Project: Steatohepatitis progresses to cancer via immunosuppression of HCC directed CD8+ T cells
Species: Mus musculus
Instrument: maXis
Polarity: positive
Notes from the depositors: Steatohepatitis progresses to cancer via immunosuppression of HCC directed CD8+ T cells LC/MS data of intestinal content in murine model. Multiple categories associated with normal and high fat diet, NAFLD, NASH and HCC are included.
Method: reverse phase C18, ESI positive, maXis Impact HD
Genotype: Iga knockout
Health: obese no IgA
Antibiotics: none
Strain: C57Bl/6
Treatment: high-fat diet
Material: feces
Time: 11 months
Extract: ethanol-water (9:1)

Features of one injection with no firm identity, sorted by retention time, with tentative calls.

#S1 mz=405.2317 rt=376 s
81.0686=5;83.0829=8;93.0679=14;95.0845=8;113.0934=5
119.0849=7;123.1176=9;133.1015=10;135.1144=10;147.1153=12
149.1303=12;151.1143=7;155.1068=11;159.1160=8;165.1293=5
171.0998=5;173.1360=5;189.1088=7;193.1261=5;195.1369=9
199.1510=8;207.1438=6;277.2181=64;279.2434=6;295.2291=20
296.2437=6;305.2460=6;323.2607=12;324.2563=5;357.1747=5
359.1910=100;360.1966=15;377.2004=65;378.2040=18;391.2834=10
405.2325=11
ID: Ion formula probably C20H37O6S+. Another ion of the same compound would help confirm this. Confidence 0.69.
Peak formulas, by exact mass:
- 95.0845 = C7H11+
- 119.0849 = C9H11+
- 123.1176 = C9H15+
- 133.1015 = C10H13+
- 155.1068 = C9H15O2+
- 159.1160 = C12H15+
- 173.1360 = C10H21S+
- 193.1261 = C9H21O2S+
- 195.1369 = C12H19O2+
- 199.1510 = C12H23S+
- 305.2460 = C20H33O2+
- 357.1747 = C18H29O5S+
- 359.1910 = C18H31O5S+
- 377.2004 = C18H33O6S+
- 405.2325 = C20H37O6S+ precursor

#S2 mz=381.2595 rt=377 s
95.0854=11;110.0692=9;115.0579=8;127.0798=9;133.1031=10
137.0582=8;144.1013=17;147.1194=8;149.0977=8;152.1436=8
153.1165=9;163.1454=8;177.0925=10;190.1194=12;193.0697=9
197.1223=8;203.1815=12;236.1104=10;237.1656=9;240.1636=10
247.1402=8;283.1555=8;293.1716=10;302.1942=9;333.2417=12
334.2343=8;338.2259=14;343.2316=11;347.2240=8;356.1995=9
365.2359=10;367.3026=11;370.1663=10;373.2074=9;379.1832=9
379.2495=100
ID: Small ions: 152.1436 C10H18N+, 95.0854 C7H11+. No confident formula. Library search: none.

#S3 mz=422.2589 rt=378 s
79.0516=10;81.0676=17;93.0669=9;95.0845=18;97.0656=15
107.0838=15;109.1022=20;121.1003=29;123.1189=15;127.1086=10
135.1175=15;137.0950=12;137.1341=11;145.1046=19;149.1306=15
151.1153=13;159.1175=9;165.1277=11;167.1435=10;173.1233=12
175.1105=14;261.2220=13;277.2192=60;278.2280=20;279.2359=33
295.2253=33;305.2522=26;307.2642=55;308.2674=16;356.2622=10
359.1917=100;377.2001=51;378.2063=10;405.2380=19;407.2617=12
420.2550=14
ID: Ion formula probably C20H40NO6S+. Another ion of the same compound would help confirm this.
